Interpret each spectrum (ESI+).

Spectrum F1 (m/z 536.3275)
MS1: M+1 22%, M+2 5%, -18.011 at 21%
# > 60 %
87.044 [C4H7O2+]
# 25–60 %
89.060 [C4H9O2+]
# 5–25 %
536.328 [C22H50NO13+ (precursor)]	483.279 [C22H43O11+ loss of 2 H2O + NH3]	177.112 [C8H17O4+]	133.086 [C6H13O3+]	131.070 [C6H11O3+]	113.060 [C6H9O2+]	73.029 [C3H5O2+]
# ≤ 5 %
175.097 [C8H15O4+]
Annotation: Ion C22H50NO13+, likely [M+NH4]+ of C22H46O13; structure open. Retention 6.4 min. Energy setting: 30.

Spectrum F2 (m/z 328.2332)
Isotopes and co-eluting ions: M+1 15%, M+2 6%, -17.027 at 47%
# > 60 %
98.984	89.060 [C4H9O2+]
# 25–60 %
311.206 [C14H31O7+ loss of NH3]
# 5–25 %
253.165 [C11H25O6+ loss of C3H9NO]	195.122 [C8H19O5+ loss of C6H15NO2]	177.112 [C8H17O4+ loss of C6H17NO3]	174.992	147.101 [C7H15O3+ loss of C7H19NO4]	133.086 [C6H13O3+ loss of C8H21NO4]	59.050 [C3H7O+]
Annotation: Ion C14H34NO7+, likely [M+NH4]+ of C14H30O7; structure open. Likely class: Organooxygen compounds. Retention 6.4 min. Energy setting: 30.
Structure candidates for C14H30O7 [M+NH4]+, most likely first: OCCCOCCOCCOCCOCCOCCCO: 0.08 | COCCOCCOCCOCCOCCOCCOC: 0.08 | OCCCOCCCOCCOCCOCCOCCO (in silico): 0.04 | CC(O)COC(C)COCCOCCOCCOCCO (in silico): 0.03 | not listed: 0.77

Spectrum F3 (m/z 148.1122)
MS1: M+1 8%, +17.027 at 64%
# > 60 %
148.112 [C10H14N+ (precursor)]
# 5–25 %
133.088	84.044
# ≤ 5 %
120.081 [C8H10N+ loss of C2H4]	113.941	94.065 [C6H8N+ loss of C4H6]
Annotation: Ion C10H14N+, likely [M+H]+ of C10H13N; structure open. Retention 6.3 min. Energy setting: 30.
Structure candidates for C10H13N [M+H]+, most likely first: N-methyl-1,2,3,4-tetrahydroquinoline, CN1CCCc2ccccc21: 0.27 | Actinidine, Cc1cncc2c1CCC2C: 0.13 | 5,6-bis(ethenyl)-3-methylidene-2,4-dihydro-1H-pyridine, C=CC1=C(C=C)NCC(=C)C1: 0.09 | not listed: 0.51

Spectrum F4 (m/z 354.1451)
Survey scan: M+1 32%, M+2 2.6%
# > 60 %
354.144 [C19H20N3O4+ (precursor)]
# 25–60 %
310.155 [C18H20N3O2+ loss of CO2]	281.129 [C17H17N2O2+ loss of C2H3NO2]	275.117 [C18H15N2O+ loss of CH5NO3]	225.086 [C10H13N2O4+ loss of C9H7N]	152.071 [C8H10NO2+]	150.055 [C8H8NO2+]	130.065 [C9H8N+]	89.060	73.029 [C3H5O2+]
Annotation: Ion C19H20N3O4+, likely [M+H]+ of C19H19N3O4; structure open. Retention 6.4 min. Energy setting: 30.
Structure candidates for C19H19N3O4 [M+H]+, most likely first: Cc1ncc(CO)c(C2NC(C(=O)O)Cc3c2[nH]c2ccccc32)c1O: 0.43 | Cc1ncc(CO)c(C=NC(Cc2c[nH]c3ccccc23)C(=O)O)c1O: 0.06 | O=C(O)C1=CC(=CC=NC(Cc2c[nH]c3ccccc23)C(=O)O)CCN1: 0.06 | not listed: 0.45

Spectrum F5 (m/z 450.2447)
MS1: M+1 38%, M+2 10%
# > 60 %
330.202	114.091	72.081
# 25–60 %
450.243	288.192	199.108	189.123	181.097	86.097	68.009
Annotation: Mass differences fit C6H10O5 to 288.192. Fragments with one fitting formula: 114.091 C6H12NO+, 86.097 C5H12N+, 72.081 C4H10N+. Often a marker: 86.097 (leucine or isoleucine immonium); isomers are possible. Tentative formulas, best first: C19H36N3O9+ 0.39. Retention 6.3 min. Energy setting: 30.

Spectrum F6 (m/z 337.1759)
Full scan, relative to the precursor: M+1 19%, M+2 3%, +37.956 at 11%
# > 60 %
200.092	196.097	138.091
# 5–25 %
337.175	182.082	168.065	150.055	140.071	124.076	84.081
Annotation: Tentative formulas, best first: C17H25N2O5+ 0.75. If right, neutral C17H24N2O5, [M+H]+. Under C17H25N2O5+: peaks explained: 200.092 C9H14NO4+, 196.097 C10H14NO3+, 182.082 C9H12NO3+, 168.065 C8H10NO3+, 150.055 C8H8NO2+, 140.071 C7H10NO2+, 138.091 C8H12NO+, 124.076 C7H10NO+, 84.081 C5H10N+. Retention 6.3 min. Energy setting: 30.

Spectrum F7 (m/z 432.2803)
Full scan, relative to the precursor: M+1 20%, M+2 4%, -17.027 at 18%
# > 60 %
89.060 [C4H9O2+ (piece *CCOCCO)]
# 25–60 %
415.253 [C18H39O10+ loss of NH3]	133.086 [C6H13O3+ (piece *CCOCCOCCO)]
# 5–25 %
432.281 [C18H42NO10+ (precursor)]	177.112 [C8H17O4+ (piece *CCOCCOCCOCCO)]	87.044 [C4H7O2+]
# ≤ 5 %
416.257
Annotation: [M+NH4]+ of C18H38O10, probably Nonaethylene glycol, OCCOCCOCCOCCOCCOCCOCCOCCOCCO. Likely class: Organooxygen compounds. Retention 6.3 min. Energy setting: 30.
Structure candidates for C18H38O10 [M+NH4]+, most likely first: Nonaethylene glycol, OCCOCCOCCOCCOCCOCCOCCOCCOCCO: 0.88 | not listed: 0.12

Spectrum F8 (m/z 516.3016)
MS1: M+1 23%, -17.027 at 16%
# > 60 %
499.275 [C22H43O12+ loss of NH3]	89.060 [C4H9O2+]
# 25–60 %
133.086 [C6H13O3+]	111.044 [C6H7O2+]	99.044 [C5H7O2+]	87.044 [C4H7O2+]
# 5–25 %
516.302 [C22H46NO12+ (precursor)]	500.279	155.071 [C8H11O3+]	69.034 [C4H5O+]
Annotation: Ion formula probably C22H46NO12+. Retention 6.3 min. Energy setting: 30.
Structure candidates for C22H42O12 [M+NH4]+, most likely first: OCCOCCOCCOCCOC1COC2C(OCCOCCOCCOCCO)COC12: 0.28 | O=C(CCCCC(=O)OCCOCCOCCOCCO)OCCOCCOCCOCCO: 0.06 | OCCOCCOCCOCCOCCOC1COC2C(OCCOCCOCCO)COC12 (in silico): 0.03 | not listed: 0.63

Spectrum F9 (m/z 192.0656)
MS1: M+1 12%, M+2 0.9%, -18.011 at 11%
# > 60 %
146.060 [C9H8NO+ loss of CH2O2]
# 5–25 %
174.055 [C10H8NO2+ loss of H2O]
Annotation: [M+H]+ of C10H9NO3, probably (2-oxo-2,3-dihydro-1H-indol-3-yl)acetic acid, O=C(O)CC1C(O)=Nc2ccccc21. Retention 6.4 min. Energy setting: 30.
Structure candidates for C10H9NO3 [M+H]+, most likely first: (2-oxo-2,3-dihydro-1H-indol-3-yl)acetic acid, O=C(O)CC1C(O)=Nc2ccccc21: 0.78 | 4-hydroxy-1,2-dihydroquinoline-2-carboxylic acid, O=C(O)C1C=C(O)c2ccccc2N1: 0.03 | not listed: 0.19

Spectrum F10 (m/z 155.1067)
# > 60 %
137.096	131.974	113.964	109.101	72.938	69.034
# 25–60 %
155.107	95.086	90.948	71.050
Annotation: Mass differences fit H2O to 137.096, CH2O2 to 109.101, C2H4O2 to 95.086. Fragments with one fitting formula: 137.096 C9H13O+, 109.101 C8H13+, 95.086 C7H11+, 71.050 C4H7O+, 69.034 C4H5O+. The spectrum may be mixed. Retention 6.3 min. Energy setting: 30.

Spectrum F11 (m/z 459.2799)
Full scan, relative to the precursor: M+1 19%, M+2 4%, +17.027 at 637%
# > 60 %
133.086 [C6H13O3+ (piece *CCOCCOCCO)]	89.060 [C4H9O2+ (piece *CCOCCO)]
# 5–25 %
459.279 [C20H43O11+ (precursor)]	443.211	177.112 [C8H17O4+ (piece *CCOCCOCCOCCO)]	103.039 [C4H7O3+]	87.044 [C4H7O2+]
Annotation: [M+H]+ of C20H42O11, probably decaethylene glycol, OCCOCCOCCOCCOCCOCCOCCOCCOCCOCCO. Likely class: Organooxygen compounds. Retention 6.4 min. Energy setting: 30.
Structure candidates for C20H42O11 [M+H]+, most likely first: decaethylene glycol, OCCOCCOCCOCCOCCOCCOCCOCCOCCOCCO: 0.78 | not listed: 0.22

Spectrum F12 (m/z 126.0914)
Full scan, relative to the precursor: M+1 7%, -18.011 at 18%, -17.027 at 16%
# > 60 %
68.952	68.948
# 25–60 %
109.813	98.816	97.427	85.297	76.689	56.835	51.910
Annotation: Composition C7H12NO+; not identified further. Some main peaks are unassigned, so the spectrum may be mixed. Retention 6.3 min. Energy setting: 30.

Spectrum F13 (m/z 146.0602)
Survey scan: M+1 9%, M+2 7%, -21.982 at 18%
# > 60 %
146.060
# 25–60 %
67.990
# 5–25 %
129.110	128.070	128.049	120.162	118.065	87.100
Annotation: Ion formula probably C9H8NO+. May be an in-source fragment. Retention 6.4 min. Energy setting: 30.

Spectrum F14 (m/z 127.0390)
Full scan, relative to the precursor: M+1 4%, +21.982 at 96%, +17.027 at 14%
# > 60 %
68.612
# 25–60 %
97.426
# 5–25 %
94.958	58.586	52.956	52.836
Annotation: Ion formula probably C6H7O3+. Another ion of the same compound would help confirm this. Some main peaks are unassigned, so the spectrum may be mixed. Retention 6.2 min. Energy setting: 30.

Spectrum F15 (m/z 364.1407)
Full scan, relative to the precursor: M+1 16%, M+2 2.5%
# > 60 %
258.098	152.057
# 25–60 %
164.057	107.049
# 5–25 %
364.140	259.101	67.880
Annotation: Fragments with one fitting formula: 164.057 C6H6N5O+, 107.049 C7H7O+. Tentative formulas, best first: C19H18N5O3+ 0.38. Retention 6.3 min. Energy setting: 30.

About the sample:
Mass spectrometer: Thermo Scientific Q Exactive Plus
MassIVE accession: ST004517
